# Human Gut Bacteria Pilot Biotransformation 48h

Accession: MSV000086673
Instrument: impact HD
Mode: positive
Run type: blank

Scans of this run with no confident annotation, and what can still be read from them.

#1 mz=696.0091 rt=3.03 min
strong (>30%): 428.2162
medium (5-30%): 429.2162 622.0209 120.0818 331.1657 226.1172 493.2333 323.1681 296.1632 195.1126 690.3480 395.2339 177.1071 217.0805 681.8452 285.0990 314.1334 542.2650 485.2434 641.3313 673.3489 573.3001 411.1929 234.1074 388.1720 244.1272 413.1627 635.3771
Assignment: Low-mass fragments fit 120.0818 C8H10N+. Possible markers: 120.0818 (phenylalanine immonium).

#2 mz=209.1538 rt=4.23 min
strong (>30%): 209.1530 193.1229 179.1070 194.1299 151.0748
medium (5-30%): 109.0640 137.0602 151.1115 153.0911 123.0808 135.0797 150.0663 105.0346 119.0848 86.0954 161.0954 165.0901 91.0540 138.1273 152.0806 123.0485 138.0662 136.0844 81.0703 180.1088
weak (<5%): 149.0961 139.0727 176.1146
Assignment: Precursor loses C4H8 to 153.0911. Low-mass fragments fit 91.0540 C7H7+, 81.0703 C6H9+.

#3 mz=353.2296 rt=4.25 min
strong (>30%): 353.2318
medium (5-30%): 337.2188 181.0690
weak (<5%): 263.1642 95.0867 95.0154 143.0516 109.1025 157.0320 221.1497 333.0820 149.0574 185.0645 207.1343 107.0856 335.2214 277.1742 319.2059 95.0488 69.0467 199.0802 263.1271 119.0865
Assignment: Low-mass fragments fit 119.0865 C9H11+, 109.1025 C8H13+, 107.0856 C8H11+, 95.0867 C7H11+.

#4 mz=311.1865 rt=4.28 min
strong (>30%): 209.1174 [C12H17O3+ (C5H10O2 lost)]
medium (5-30%): 153.0540 [C8H9O3+ (C9H18O2 lost)] 191.1055 237.1127 [C13H17O4+ (C4H10O lost)] 210.1215 111.0437 [C6H7O2+] 163.1111 [C11H15O+ (C6H12O4 lost)]
weak (<5%): 181.1222 [C11H17O2+ (C6H10O3 lost)] 95.0488 121.1028 107.0482 135.0434 105.0693 154.0592 109.0268 181.0509 119.0858 95.0848 147.1156 83.0502 192.1066 133.1008 123.0806 255.1190 137.0964 109.1021 81.0689 135.0805
Assignment: Likely formula C17H26O5 ([M+H]+, ion C17H27O5+).

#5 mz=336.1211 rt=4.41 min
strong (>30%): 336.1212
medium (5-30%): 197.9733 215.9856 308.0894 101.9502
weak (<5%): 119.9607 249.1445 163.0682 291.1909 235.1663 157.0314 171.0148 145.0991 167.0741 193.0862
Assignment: Composition C18H19NNaO4+; not identified further. This ion alone may not settle the call.

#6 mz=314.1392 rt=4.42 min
strong (>30%): 268.0970 [C16H14NO3+ (C2H6O lost)]
medium (5-30%): 269.1020 286.1075 [C16H16NO4+ (C2H4 lost)] 256.2624 212.1051 149.0581 184.1145
weak (<5%): 279.2356 105.0347 [C7H5O+] 270.1025 95.0151 87.0462 287.1137 95.0889 135.1158 213.1107 225.0381 127.0754 195.1075 150.0672 147.1165 149.0226 121.1043 169.1219 219.2148 93.0697 100.0812 137.0986
Assignment: [M+H]+ of C18H19NO4, probably Coumarin 314, CCOC(=O)c1cc2cc3c4c(c2oc1=O)CCCN4CCC3. Class: Coumarins and derivatives. A better scan would help confirm this.
Possible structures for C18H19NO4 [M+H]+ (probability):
Coumarin 314, CCOC(=O)c1cc2cc3c4c(c2oc1=O)CCCN4CCC3 (0.84)
not listed (0.16)

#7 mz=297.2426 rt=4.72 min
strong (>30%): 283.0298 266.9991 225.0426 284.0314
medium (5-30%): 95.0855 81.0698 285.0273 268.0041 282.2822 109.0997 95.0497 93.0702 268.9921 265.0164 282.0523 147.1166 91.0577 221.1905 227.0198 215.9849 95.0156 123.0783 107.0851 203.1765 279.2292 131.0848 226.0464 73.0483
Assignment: Low-mass fragments fit 95.0855 C7H11+, 93.0702 C7H9+, 81.0698 C6H9+.

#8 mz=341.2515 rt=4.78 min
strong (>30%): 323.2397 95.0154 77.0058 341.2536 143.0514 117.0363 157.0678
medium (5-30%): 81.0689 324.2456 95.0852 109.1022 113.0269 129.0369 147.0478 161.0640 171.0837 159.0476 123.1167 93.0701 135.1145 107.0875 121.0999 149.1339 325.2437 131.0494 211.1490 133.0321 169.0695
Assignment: Precursor loses H2O to 323.2397. Low-mass fragments fit 149.1339 C11H17+, 109.1022 C8H13+, 93.0701 C7H9+. Candidate ion formulas, none certain: C20H37O2S+, score 0.13.

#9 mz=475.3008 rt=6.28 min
strong (>30%): 475.3025 [precursor] 307.1099 [C16H20O4P+ (C12H24 lost)] 363.1717 [C20H28O4P+ (C8H16 lost)] 251.0475 [C12H12O4P+] 223.0221
medium (5-30%): 181.0099 364.1774 197.0049 171.0134 457.2904 [C28H42O3P+ (H2O lost)] 155.0181 473.3593 156.0174 433.2867 [C26H42O3P+ (C2H2O lost)] 473.3308 193.0833 153.0025 173.0105 183.0033 309.1200 472.3716
Assignment: Likely formula C28H43O4P ([M+H]+, ion C28H44O4P+). A better scan would help confirm this.
Possible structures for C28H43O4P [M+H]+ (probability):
bis(2,4-ditert-butylphenyl) hydrogen phosphate, CC(C)(C)c1ccc(OP(=O)(O)Oc2ccc(C(C)(C)C)cc2C(C)(C)C)c(C(C)(C)C)c1 (0.29)
bis(2,6-ditert-butylphenyl) hydrogen phosphate, CC(C)(C)c1cccc(C(C)(C)C)c1OP(=O)(O)Oc1c(C(C)(C)C)cccc1C(C)(C)C (0.05)
CC(C)(C)CC(C)(C)c1ccc(OP(=O)(O)Oc2ccc(C(C)(C)CC(C)(C)C)cc2)cc1 (0.03)
not listed (0.63)

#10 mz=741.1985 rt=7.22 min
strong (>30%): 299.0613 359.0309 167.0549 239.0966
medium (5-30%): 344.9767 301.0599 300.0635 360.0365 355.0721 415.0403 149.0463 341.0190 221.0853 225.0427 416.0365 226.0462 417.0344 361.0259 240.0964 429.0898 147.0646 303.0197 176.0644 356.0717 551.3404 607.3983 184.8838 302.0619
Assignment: Likely siloxane background ion.

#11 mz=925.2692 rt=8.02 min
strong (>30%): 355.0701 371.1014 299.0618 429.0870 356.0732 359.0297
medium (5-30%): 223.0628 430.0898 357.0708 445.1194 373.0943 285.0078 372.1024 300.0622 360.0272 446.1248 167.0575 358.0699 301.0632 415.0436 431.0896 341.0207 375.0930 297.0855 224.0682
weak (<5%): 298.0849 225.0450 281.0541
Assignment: Likely siloxane background ion.

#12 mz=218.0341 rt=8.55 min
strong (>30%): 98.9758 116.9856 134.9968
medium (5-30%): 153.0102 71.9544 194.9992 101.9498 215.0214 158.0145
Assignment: Likely inorganic or metal-containing ion.

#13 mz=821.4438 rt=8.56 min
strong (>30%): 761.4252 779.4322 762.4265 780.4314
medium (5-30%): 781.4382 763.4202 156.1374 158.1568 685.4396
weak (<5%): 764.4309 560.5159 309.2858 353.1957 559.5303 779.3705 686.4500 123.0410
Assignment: Precursor loses C2H2O to 779.4322, C2H4O2 to 761.4252.

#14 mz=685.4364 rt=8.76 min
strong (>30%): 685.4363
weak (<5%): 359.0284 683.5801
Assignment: Likely siloxane background ion. A better scan would help confirm this.

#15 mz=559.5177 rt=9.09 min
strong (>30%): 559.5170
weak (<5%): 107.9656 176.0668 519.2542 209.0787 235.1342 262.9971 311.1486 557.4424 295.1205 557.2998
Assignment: Likely inorganic or metal-containing ion. A better scan would help confirm this.

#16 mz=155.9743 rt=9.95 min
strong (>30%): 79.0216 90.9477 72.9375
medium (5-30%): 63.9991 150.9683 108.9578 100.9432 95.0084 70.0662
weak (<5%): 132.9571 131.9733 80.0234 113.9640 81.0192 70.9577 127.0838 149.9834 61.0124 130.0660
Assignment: Likely inorganic or metal-containing ion.
